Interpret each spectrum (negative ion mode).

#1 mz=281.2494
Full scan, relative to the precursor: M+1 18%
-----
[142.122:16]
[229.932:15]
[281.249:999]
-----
The ion is C18H33O2-. A better scan would help confirm this. Observed at 272 s. CE 30.

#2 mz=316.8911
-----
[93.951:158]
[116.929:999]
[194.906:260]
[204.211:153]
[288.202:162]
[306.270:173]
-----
Likely inorganic or metal-containing ion. Confidence 0.65. Observed at 272 s. CE 30.

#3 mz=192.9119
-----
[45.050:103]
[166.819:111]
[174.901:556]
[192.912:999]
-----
Likely inorganic or metal-containing ion. A better scan would help confirm this. Confidence 0.78. Observed at 272 s. CE 30.

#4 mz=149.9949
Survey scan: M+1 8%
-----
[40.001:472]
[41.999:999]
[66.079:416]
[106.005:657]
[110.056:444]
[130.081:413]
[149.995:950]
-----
The ion is C5N3O3-. A better scan would help confirm this. Observed at 272 s. CE 30.

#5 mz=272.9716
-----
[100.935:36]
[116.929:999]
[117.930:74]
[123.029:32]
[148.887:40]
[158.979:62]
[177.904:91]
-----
Likely inorganic or metal-containing ion. Confidence 0.80. The spectrum may be mixed. Observed at 273 s. CE 30.

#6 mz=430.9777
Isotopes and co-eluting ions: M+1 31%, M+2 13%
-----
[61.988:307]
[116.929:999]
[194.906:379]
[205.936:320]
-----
Likely inorganic or metal-containing ion. Confidence 0.65. Observed at 273 s. CE 30.

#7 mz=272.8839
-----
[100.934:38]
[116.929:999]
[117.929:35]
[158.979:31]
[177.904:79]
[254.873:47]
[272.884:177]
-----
Likely inorganic or metal-containing ion. Confidence 0.80. Observed at 273 s. CE 30.

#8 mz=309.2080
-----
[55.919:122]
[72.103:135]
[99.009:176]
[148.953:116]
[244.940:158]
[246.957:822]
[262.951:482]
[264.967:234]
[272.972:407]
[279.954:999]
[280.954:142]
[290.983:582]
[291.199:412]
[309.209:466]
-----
The ion is C18H29O4-. Another ion of the same compound would help confirm this. Much of the strong signal is not assigned to this ion. The spectrum may be mixed. Observed at 273 s. CE 30.

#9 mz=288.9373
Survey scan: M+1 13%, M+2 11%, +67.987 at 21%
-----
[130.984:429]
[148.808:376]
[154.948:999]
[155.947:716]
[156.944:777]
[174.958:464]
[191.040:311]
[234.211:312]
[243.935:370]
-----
Likely inorganic or metal-containing ion. Confidence 0.80. Observed at 273 s. CE 30.

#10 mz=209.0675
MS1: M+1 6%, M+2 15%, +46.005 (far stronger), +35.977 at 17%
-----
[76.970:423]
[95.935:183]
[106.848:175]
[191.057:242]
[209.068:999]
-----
Ion formula probably C7H13O7-. A better scan would help confirm this. Observed at 274 s. CE 30.

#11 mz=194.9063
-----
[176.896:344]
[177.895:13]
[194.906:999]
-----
Likely inorganic or metal-containing ion. Confidence 0.80. Observed at 274 s. CE 30.

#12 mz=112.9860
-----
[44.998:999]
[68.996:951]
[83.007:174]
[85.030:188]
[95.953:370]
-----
The ion is C2F3O2-. Much of the strong signal is not assigned to this ion. Observed at 275 s. CE 30.

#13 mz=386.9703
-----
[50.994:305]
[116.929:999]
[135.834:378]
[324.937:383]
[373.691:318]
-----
Likely inorganic or metal-containing ion. Confidence 0.65. Observed at 275 s. CE 30.

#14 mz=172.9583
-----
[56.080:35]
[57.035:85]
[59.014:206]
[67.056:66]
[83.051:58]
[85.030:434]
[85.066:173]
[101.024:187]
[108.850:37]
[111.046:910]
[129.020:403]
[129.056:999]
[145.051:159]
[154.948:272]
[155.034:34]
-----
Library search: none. No confident formula. The spectrum may be mixed. Observed at 275 s. CE 30.

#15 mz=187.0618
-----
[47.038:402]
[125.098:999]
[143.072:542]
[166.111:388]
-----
Ion formula probably C8H11O5-. Much of the strong signal is not assigned to this ion. The spectrum may be mixed. Observed at 275 s. CE 30.

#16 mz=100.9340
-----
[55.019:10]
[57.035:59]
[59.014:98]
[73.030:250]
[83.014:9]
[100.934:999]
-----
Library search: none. No confident formula. Observed at 275 s. CE 30.

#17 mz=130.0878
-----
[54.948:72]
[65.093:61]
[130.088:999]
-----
The ion is C6H12NO2-. A better scan would help confirm this. Observed at 275 s. CE 30.

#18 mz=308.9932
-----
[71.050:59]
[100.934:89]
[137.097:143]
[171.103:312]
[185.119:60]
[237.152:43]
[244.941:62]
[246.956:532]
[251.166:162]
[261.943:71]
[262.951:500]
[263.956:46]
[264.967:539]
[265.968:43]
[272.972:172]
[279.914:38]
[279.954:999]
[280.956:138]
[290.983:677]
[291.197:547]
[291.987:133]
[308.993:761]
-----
Likely inorganic or metal-containing ion. Confidence 0.80. Observed at 276 s. CE 30.

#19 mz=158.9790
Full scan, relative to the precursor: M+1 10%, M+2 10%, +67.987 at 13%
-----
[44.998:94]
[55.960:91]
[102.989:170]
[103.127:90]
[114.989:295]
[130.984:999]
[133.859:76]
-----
Probably not a sample metabolite as such: magnesium adduct ion, MgC3H3O6-. Confidence 0.86. Observed at 276 s. CE 30.

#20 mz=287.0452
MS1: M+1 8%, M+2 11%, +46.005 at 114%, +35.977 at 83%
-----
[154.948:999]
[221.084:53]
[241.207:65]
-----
Likely inorganic or metal-containing ion. A better scan would help confirm this. Confidence 0.78. Observed at 276 s. CE 30.

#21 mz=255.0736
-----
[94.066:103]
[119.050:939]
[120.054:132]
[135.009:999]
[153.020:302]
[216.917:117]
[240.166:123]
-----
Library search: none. Ranked ion formulas (unconfirmed): C9H11N4O5- (score 0.32, explains 82%). Observed at 276 s. CE 30.

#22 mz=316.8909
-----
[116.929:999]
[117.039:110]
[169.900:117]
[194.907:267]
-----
Likely inorganic or metal-containing ion. Confidence 0.65. Observed at 276 s. CE 30.

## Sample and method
Instrument: Thermo Orbitrap Exploris 120
Study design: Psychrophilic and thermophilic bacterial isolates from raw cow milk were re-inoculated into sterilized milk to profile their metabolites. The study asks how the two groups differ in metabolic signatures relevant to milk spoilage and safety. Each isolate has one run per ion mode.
Strain: isolate CR2
Group: thermophile
Method: negative ion mode
Material: sterilized milk culture
Treatment: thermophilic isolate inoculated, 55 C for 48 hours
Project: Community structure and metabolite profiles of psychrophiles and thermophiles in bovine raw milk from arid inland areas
